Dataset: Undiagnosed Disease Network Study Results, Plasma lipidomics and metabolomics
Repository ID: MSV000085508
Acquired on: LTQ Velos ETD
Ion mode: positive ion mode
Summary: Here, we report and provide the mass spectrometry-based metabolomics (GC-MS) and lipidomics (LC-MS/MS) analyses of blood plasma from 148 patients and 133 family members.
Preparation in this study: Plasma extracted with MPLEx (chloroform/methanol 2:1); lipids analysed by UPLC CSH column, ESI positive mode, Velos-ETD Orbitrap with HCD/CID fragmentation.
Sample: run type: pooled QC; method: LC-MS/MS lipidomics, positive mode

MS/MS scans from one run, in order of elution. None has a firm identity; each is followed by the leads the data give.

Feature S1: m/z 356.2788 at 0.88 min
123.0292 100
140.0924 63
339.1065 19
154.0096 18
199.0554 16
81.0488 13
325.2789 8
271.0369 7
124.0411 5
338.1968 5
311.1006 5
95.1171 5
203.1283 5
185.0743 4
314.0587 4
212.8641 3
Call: Best ion formula, uncertain: C20H38NO4+. This scan alone may not settle the call. Some main peaks are unassigned, so the spectrum may be mixed.

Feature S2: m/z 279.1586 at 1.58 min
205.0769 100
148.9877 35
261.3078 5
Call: The ion is C16H23O4+. This scan alone may not settle the call. Some main peaks are unassigned, so the spectrum may be mixed.

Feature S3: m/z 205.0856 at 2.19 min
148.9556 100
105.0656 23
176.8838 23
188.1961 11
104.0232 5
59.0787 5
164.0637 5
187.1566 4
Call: Best ion formula, uncertain: C12H13O3+. May be an in-source fragment. Some main peaks are unassigned, so the spectrum may be mixed.

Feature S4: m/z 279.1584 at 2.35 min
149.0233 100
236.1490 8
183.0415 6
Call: Ion C16H23O4+, likely [M+H]+ of C16H22O4; structure open. Class: Benzene and substituted derivatives. This scan alone may not settle the call.
Chance of each structure for C16H22O4 [M+H]+: Diisobutyl phthalate, CC(C)COC(=O)c1ccccc1C(=O)OCC(C)C 0.20; Octyl hydrogen phthalate, CCCCCCCCOC(=O)c1ccccc1C(=O)O 0.06; Dibutyl phthalate, CCCCOC(=O)c1ccccc1C(=O)OCCCC 0.05; other 0.69
Peak assignments: 149.0233 C8H5O3+

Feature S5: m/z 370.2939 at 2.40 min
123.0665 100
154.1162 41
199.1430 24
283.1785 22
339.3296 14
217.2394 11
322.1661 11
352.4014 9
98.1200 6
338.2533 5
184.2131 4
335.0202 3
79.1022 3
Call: Best ion formula, uncertain: C21H40NO4+. This scan alone may not settle the call.

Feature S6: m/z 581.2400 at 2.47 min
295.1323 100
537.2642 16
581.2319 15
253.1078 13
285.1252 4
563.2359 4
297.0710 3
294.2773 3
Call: Best ion formula, uncertain: C33H33N4O6+. Class: Tetrapyrroles and derivatives. This scan alone may not settle the call.
Peak assignments: 295.1323 C19H19O3+; 581.2319 C33H33N4O6+ precursor

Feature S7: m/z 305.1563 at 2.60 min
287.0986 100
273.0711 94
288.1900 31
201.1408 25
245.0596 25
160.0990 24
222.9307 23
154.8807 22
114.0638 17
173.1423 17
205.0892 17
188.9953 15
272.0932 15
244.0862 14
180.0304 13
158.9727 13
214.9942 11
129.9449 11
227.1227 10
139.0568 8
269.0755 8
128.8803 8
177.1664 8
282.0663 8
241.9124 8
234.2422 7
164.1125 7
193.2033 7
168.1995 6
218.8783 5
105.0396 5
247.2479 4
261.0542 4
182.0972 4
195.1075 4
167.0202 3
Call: Best ion formula, uncertain: C12H26NaO7+. This ion alone may not settle the call. Some main peaks are unassigned, so the spectrum may be mixed.

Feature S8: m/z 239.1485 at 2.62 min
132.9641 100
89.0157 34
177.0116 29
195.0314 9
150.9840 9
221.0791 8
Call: The ion is C10H23O6+. This scan alone may not settle the call. Some main peaks are unassigned, so the spectrum may be mixed.

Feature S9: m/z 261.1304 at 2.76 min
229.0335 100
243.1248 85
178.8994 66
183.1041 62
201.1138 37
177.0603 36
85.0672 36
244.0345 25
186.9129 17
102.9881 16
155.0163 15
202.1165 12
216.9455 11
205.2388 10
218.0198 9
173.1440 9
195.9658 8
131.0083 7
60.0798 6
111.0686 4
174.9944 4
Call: Best ion formula, uncertain: C10H22NaO6+. This ion alone may not settle the call. Some main peaks are unassigned, so the spectrum may be mixed.

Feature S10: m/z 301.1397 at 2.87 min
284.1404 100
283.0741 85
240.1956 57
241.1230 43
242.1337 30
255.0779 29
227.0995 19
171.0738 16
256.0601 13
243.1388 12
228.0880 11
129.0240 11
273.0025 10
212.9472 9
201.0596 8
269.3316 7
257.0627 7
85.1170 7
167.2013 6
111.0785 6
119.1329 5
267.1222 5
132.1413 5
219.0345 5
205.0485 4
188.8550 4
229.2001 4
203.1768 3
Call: Best ion formula, uncertain: C16H22NaO4+.

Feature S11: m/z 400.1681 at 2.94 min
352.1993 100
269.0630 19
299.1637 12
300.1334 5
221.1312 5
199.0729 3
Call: C21H25N3O3S, seen as [M+H]+; assigned to Quetiapine Sulfoxide, [O-][S+]1c2ccccc2N=C(N2CCN(CCOCCO)CC2)c2ccccc21. Class: Benzothiazepines. This scan alone may not settle the call.
Chance of each structure for C21H25N3O3S [M+H]+: Quetiapine Sulfoxide, [O-][S+]1c2ccccc2N=C(N2CCN(CCOCCO)CC2)c2ccccc21 0.92; other 0.08
Peak assignments: 269.0630 C16H13O2S+; 299.1637 C19H23O3+; 300.1334 C16H18N3O3+; 352.1993 C21H26N3O2+ (OS lost)

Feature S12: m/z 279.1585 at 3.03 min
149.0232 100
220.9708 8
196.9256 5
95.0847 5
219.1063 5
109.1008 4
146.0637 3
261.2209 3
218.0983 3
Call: Ion C16H23O4+, likely [M+H]+ of C16H22O4; structure open. Class: Benzene and substituted derivatives.
Chance of each structure for C16H22O4 [M+H]+: Dibutyl phthalate, CCCCOC(=O)c1ccccc1C(=O)OCCCC 0.30; Diisobutyl phthalate, CC(C)COC(=O)c1ccccc1C(=O)OCC(C)C 0.11; MEHP, CCCCC(CC)COC(=O)c1ccccc1C(=O)O 0.08; Octyl hydrogen phthalate, CCCCCCCCOC(=O)c1ccccc1C(=O)O 0.05; other 0.46
Peak assignments: 95.0847 C7H11+; 109.1008 C8H13+; 149.0232 C8H5O3+

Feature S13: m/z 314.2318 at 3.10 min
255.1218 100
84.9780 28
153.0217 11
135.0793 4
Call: Best ion formula, uncertain: C17H32NO4+. This scan alone may not settle the call. Some main peaks are unassigned, so the spectrum may be mixed.

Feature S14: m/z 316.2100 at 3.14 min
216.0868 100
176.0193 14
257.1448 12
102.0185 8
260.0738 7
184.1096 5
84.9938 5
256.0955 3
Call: Tentatively COC(=O)CCC(=O)OCCN1C(C)(C)CC(O)CC1(C)C (C16H29NO5, [M+H]+). This scan alone may not settle the call.
Chance of each structure for C16H29NO5 [M+H]+: COC(=O)CCC(=O)OCCN1C(C)(C)CC(O)CC1(C)C 0.60; C=C(CC(=O)OC)OOCCN1C(C)(C)CC(O)CC1(C)C 0.05; COC(=O)CCC(=O)OCCN1C(C)(C)CCC(O)C1(C)C 0.03; other 0.32
Peak assignments: 102.0185 C3H4NO3+; 216.0868 C9H14NO5+

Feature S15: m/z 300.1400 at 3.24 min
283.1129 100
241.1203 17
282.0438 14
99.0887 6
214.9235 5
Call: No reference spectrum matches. Ranked ion formulas (unconfirmed): C18H22NOS+ (score 0.21, explains 26%). Losses from the precursor: NH3 to 283.1129.

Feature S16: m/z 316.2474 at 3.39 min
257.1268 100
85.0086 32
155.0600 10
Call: Best ion formula, uncertain: C17H34NO4+. Some main peaks are unassigned, so the spectrum may be mixed.
